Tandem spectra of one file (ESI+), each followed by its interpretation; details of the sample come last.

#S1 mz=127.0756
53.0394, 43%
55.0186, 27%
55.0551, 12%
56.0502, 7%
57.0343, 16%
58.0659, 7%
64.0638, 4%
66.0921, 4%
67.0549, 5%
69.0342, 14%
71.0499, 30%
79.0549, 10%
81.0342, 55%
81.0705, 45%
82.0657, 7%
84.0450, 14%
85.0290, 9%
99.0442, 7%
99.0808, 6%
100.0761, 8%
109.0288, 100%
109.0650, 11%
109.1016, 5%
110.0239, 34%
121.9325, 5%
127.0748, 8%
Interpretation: Composition C7H11O2+; not identified further. RT = 2.4 min.
Annotated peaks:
53.0394 = C4H5+ loss of C3H6O2
55.0186 = C3H3O+ loss of C4H8O
55.0551 = C4H7+ loss of C3H4O2
57.0343 = C3H5O+ loss of C4H6O
67.0549 = C5H7+ loss of C2H4O2
69.0342 = C4H5O+ loss of C3H6O
71.0499 = C4H7O+ loss of C3H4O
79.0549 = C6H7+ loss of CH4O2
81.0342 = C5H5O+ loss of C2H6O
81.0705 = C6H9+ loss of CH2O2
85.0290 = C4H5O2+ loss of C3H6
99.0442 = C5H7O2+ loss of C2H4
99.0808 = C6H11O+ loss of CO
109.0650 = C7H9O+ loss of H2O
127.0748 = C7H11O2+ precursor

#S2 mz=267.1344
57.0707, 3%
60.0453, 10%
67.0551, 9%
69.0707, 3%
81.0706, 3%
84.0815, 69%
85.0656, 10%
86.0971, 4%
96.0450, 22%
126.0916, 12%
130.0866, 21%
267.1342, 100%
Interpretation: Likely formula C13H18N2O4 ([M+H]+, ion C13H19N2O4+). Class: Carboxylic acids and derivatives. RT = 2.5 min.
Structure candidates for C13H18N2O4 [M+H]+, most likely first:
CC(=O)NC(CCCCn1ccc(=O)cc1)C(=O)O (in silico) 12%
CC(=O)NC(CCCC[n+]1cccc(O)c1)C(=O)[O-] (in silico) 3%
none of these 85%
Annotated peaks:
57.0707 = C4H9+
60.0453 = C2H6NO+
67.0551 = C5H7+
69.0707 = C5H9+
81.0706 = C6H9+
84.0815 = C5H10N+
85.0656 = C5H9O+
86.0971 = C5H12N+
96.0450 = C5H6NO+
126.0916 = C7H12NO+
130.0866 = C6H12NO2+
267.1342 = C13H19N2O4+ precursor

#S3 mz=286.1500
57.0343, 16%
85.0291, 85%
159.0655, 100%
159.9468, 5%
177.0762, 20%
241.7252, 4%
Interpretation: Best ion formula, uncertain: C10H24NO8+. Another ion of the same compound would help confirm this. RT = 2.6 min.
Annotated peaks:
57.0343 = C3H5O+
85.0291 = C4H5O2+
159.0655 = C7H11O4+
177.0762 = C7H13O5+

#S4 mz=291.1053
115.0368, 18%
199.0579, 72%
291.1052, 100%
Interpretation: Best ion formula, uncertain: C10H20NaO8+. Class: Glycerolipids. RT = 2.6 min.
Structure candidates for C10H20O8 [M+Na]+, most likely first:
CC1(OCC(O)CO)OC(CO)C(O)C(O)C1O 22%
COC1C(O)C(CO)OC(OCC(O)CO)C1O 9%
COC1C(CO)OC(OCC(O)CO)C(O)C1O 4%
none of these 65%
Annotated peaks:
115.0368 = C3H8NaO3+
199.0579 = C7H12NaO5+ loss of C3H8O3
291.1052 = C10H20NaO8+ precursor

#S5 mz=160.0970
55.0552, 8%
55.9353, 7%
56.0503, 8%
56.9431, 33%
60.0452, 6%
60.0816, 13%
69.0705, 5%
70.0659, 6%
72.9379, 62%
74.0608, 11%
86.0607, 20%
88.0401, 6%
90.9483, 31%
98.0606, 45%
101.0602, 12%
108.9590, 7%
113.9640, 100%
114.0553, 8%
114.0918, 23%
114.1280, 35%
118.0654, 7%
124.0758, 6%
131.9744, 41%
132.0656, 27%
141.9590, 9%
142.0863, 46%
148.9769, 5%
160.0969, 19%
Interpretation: Best ion formula, uncertain: C7H14NO3+. This spectrum alone may not be enough to confirm it. Much of the strong signal is not assigned to this ion. RT = 2.7 min

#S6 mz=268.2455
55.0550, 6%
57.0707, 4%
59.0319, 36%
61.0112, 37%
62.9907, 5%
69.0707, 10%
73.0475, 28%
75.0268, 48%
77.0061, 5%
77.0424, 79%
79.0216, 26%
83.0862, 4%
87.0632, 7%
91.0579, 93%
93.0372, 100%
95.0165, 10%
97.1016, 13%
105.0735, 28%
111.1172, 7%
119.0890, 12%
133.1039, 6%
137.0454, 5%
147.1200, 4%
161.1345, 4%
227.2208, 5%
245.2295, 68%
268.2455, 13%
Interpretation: Fragments with one fitting formula: 55.0550 C4H7+. No formula scored well. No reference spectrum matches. RT = 3.1 min

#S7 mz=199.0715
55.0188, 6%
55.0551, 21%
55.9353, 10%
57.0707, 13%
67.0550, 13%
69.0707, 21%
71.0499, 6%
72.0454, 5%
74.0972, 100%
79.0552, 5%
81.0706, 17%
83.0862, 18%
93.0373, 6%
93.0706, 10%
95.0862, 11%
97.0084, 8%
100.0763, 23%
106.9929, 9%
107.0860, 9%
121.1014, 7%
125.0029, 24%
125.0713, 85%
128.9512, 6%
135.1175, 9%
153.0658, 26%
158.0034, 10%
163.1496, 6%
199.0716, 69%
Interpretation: Mass differences fit CH2O2 to 153.0658, C2H2O3 to 125.0713. Fragments with one fitting formula: 107.0860 C8H11+, 100.0763 C5H10NO+, 74.0972 C4H12N+, 72.0454 C3H6NO+, 71.0499 C4H7O+, 69.0707 C5H9+, 67.0550 C5H7+, 57.0707 C4H9+, 55.0551 C4H7+, 55.0188 C3H3O+. No formula scored well. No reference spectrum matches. RT = 3.2 min

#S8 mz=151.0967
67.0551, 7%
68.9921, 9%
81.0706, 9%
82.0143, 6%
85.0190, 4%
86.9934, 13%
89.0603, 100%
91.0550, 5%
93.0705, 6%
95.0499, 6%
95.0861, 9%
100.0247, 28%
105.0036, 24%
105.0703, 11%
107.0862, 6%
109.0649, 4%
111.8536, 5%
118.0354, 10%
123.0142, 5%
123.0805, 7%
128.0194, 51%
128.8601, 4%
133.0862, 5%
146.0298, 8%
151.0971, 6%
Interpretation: Likely Triethylene glycol, OCCOCCOCCO (C6H14O4, [M+H]+). Much of the strong signal is not assigned to this ion. RT = 3.6 min

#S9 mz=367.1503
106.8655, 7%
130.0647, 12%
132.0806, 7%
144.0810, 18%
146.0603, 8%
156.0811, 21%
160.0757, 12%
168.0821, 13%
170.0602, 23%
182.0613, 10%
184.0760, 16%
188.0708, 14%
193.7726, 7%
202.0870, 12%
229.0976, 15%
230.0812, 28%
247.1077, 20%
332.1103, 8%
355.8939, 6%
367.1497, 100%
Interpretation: The ion at 184.0760 would be the monomer if this is a proton-bound dimer. Fragments with one fitting formula: 156.0811 C11H10N+, 144.0810 C10H10N+, 132.0806 C9H10N+, 130.0647 C9H8N+. Formula candidates: C17H23N2O7+ (score 0.18, explains 84%). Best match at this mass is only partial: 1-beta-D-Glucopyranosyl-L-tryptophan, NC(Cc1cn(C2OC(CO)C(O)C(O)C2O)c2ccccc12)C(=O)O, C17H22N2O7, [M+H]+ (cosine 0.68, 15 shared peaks). RT = 3.9 min

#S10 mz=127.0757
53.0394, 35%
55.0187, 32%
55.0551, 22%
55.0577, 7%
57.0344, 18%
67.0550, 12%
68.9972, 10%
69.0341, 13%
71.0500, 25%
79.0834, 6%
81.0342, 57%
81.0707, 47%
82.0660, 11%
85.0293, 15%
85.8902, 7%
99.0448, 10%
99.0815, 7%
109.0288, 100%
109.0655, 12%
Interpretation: Composition C7H11O2+; not identified further. RT = 4.0 min.
Annotated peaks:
53.0394 = C4H5+ loss of C3H6O2
55.0187 = C3H3O+ loss of C4H8O
55.0551 = C4H7+ loss of C3H4O2
57.0344 = C3H5O+ loss of C4H6O
67.0550 = C5H7+ loss of C2H4O2
68.9972 = C3HO2+ loss of C4H10
69.0341 = C4H5O+ loss of C3H6O
71.0500 = C4H7O+ loss of C3H4O
81.0342 = C5H5O+ loss of C2H6O
81.0707 = C6H9+ loss of CH2O2
85.0293 = C4H5O2+ loss of C3H6
99.0448 = C5H7O2+ loss of C2H4
99.0815 = C6H11O+ loss of CO
109.0655 = C7H9O+ loss of H2O

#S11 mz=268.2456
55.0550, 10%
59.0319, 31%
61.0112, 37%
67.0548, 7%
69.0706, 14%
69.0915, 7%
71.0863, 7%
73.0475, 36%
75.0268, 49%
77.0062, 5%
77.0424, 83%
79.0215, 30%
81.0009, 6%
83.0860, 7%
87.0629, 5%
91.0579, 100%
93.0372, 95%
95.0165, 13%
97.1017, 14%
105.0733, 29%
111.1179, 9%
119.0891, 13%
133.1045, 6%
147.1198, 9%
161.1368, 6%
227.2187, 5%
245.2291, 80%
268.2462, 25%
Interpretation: Fragments with one fitting formula: 67.0548 C5H7+, 55.0550 C4H7+. No formula scored well. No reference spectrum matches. RT = 4.0 min

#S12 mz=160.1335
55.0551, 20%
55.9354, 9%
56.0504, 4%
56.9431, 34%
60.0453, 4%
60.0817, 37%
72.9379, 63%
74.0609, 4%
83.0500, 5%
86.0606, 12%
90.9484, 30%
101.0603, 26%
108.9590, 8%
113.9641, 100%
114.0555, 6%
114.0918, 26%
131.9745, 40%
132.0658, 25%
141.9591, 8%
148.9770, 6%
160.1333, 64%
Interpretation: Best ion formula, uncertain: C8H18NO2+. Much of the strong signal is not assigned to this ion. RT = 4.1 min

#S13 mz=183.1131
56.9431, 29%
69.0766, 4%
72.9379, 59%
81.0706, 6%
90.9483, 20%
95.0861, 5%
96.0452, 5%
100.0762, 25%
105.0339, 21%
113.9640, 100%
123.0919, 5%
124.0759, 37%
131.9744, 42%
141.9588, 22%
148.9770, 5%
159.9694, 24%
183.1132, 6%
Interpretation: Best ion formula, uncertain: C9H15N2O2+. This spectrum alone may not be enough to confirm it. Much of the strong signal is not assigned to this ion. RT = 4.2 min

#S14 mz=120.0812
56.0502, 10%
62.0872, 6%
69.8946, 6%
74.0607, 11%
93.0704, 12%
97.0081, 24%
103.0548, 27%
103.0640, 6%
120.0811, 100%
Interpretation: Composition C8H10N+; not identified further. RT = 4.2 min

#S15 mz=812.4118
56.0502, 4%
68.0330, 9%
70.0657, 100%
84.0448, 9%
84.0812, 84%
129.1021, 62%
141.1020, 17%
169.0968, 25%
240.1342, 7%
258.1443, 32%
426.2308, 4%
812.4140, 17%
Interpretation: Fragments with one fitting formula: 84.0812 C5H10N+, 84.0448 C4H6NO+, 70.0657 C4H8N+. No formula scored well. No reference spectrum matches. RT = 4.3 min

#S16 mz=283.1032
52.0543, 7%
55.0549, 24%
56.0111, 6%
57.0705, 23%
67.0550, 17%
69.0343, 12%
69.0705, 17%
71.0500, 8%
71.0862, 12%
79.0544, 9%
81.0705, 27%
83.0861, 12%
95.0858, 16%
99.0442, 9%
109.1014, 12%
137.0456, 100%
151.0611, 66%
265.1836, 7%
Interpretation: Likely formula C11H14N4O5 ([M+H]+, ion C11H15N4O5+). RT = 4.3 min.
Structure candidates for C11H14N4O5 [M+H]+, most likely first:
6-O-methylinosine, COc1ncnc2c1ncn2C1OC(CO)C(O)C1O 18%
1-Methylinosine, Cn1cnc2c(ncn2C2OC(CO)C(O)C2O)c1=O 3%
none of these 79%
Annotated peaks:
55.0549 = C4H7+
57.0705 = C4H9+
67.0550 = C5H7+
69.0343 = C4H5O+
69.0705 = C5H9+
71.0500 = C4H7O+
71.0862 = C5H11+
79.0544 = C6H7+
81.0705 = C6H9+
83.0861 = C6H11+
95.0858 = C7H11+
99.0442 = C5H7O2+
109.1014 = C8H13+
137.0456 = C5H5N4O+
151.0611 = C6H7N4O+

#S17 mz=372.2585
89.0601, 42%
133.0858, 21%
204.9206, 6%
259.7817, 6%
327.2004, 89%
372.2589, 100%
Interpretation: Likely formula C16H34O8 ([M+NH4]+, ion C16H38NO8+). Class: Organooxygen compounds. RT = 4.8 min.
Structure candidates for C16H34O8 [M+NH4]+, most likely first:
CCOCCOCCOCCOCCOCCOCCOCCO 48%
none of these 52%
Annotated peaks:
89.0601 = C4H9O2+
133.0858 = C6H13O3+
327.2004 = C14H31O8+ loss of C2H7N
372.2589 = C16H38NO8+ precursor

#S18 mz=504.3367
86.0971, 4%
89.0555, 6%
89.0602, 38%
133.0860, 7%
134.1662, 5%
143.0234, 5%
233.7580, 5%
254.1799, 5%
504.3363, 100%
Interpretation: Fragments with one fitting formula: 89.0602 C4H9O2+, 86.0971 C5H12N+. No formula scored well. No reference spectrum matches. RT = 4.9 min

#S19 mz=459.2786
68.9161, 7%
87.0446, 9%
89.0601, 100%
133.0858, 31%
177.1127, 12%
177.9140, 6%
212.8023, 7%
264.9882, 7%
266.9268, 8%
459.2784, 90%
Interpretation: Likely decaethylene glycol, OCCOCCOCCOCCOCCOCCOCCOCCOCCOCCO (C20H42O11, [M+H]+). Class: Organooxygen compounds. RT = 5.0 min.
Structure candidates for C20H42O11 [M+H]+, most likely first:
decaethylene glycol, OCCOCCOCCOCCOCCOCCOCCOCCOCCOCCO 89%
none of these 11%
Annotated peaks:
87.0446 = C4H7O2+
89.0601 = C4H9O2+
133.0858 = C6H13O3+
177.1127 = C8H17O4+
459.2784 = C20H43O11+ precursor

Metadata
Species: Mus musculus domesticus
Acquired on: Q Exactive
Sample metadata: material: serum
Study: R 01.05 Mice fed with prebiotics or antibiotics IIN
